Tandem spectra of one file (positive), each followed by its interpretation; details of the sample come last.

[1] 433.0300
280.997 6 / 260.001 4 / 258.996 68 / 258.000 12 / 257.000 100 / 217.040 5 / 186.979 5 "C7H4ClO4+"
Best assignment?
C15H15Cl2N4O7+; most likely C15H14Cl2N4O7 as [M+H]+. No structure assigned. (p = 0.72). RT 2.1 min.
Possible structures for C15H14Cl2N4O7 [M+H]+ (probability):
Nc1nc(=O)c(-c2cccc(Cl)c2Cl)nn1C1OC(C(=O)O)C(O)C(O)C1O, p=11%
Nc1nnc(-c2cccc(Cl)c2Cl)c(=O)n1C1OC(C(=O)O)C(O)C(O)C1O (in silico), p=4%
not listed, p=85%

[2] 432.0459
432.045 10 "precursor" / 414.038 7 / 396.020 4 / 328.036 6 / 300.022 22 / 299.024 6 / 298.025 41 "C11H10Cl2N5O+" / 280.013 6 / 270.012 5 / 268.017 6 / 258.012 52 / 257.015 11 / 256.015 100
Identity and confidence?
Tentatively Nc1nnc(-c2cccc(Cl)c2Cl)c(NC2OC(C(=O)O)C(O)C(O)C2O)n1 (C15H15Cl2N5O6, [M+H]+). (p = 0.67). RT 2.3 min.
Possible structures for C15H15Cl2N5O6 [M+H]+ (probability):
Nc1nnc(-c2cccc(Cl)c2Cl)c(NC2OC(C(=O)O)C(O)C(O)C2O)n1, p=67%
Nc1nc(NC2OC(C(=O)O)C(O)C(O)C2O)nnc1-c1cccc(Cl)c1Cl, p=6%
not listed, p=27%

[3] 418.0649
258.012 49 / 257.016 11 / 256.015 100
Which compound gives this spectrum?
Formula: undetermined. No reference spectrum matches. RT 2.4 min.

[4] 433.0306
258.996 54 / 258.002 11 / 256.999 100 "C9H7Cl2N4O+" / 231.001 8 "C4H8ClN2O7+" / 229.004 13
What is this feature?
C15H15Cl2N4O7+; most likely C15H14Cl2N4O7 as [M+H]+. No structure assigned. (p = 0.74). RT 2.6 min.
Possible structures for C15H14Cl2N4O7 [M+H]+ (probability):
Nc1nc(=O)c(-c2cccc(Cl)c2Cl)nn1C1OC(C(=O)O)C(O)C(O)C1O, p=11%
Nc1nnc(-c2cccc(Cl)c2Cl)c(=O)n1C1OC(C(=O)O)C(O)C(O)C1O (in silico), p=4%
not listed, p=85%

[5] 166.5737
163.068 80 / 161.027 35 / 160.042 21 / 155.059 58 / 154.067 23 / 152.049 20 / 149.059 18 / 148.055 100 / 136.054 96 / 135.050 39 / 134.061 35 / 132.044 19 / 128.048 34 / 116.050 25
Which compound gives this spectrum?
Formula: undetermined. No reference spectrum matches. RT 2.9 min.

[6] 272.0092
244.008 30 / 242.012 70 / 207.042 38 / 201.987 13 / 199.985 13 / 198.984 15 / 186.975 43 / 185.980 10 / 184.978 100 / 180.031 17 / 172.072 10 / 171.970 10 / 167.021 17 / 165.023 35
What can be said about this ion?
Best ion formula, uncertain: C9H8Cl2N5O+. RT 3.0 min.

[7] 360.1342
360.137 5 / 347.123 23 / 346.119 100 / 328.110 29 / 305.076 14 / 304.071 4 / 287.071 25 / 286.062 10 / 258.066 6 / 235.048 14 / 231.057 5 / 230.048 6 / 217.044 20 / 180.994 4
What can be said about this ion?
Ranked ion formulas (unconfirmed): C18H19FN3O4+ (72% of fragment height). The first would be C18H18FN3O4 as [M+H]+. If C18H19FN3O4+: peaks explained: 346.119 C17H17FN3O4+, 328.110 C17H15FN3O3+, 304.071 C14H11FN3O4+, 287.071 C16H12FO4+, 286.062 C14H9FN3O3+, 231.057 C12H8FN2O2+. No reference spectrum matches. RT 3.4 min.

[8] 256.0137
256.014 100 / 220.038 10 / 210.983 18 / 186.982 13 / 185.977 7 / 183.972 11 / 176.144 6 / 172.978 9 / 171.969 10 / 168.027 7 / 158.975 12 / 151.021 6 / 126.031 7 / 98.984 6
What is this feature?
Best ion formula, uncertain: C9H8Cl2N5+. RT 3.4 min.

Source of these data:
Organism or sample type: Homo sapiens
Instrument: maXis
Material: plasma
Project: S aureus infection biomarkers
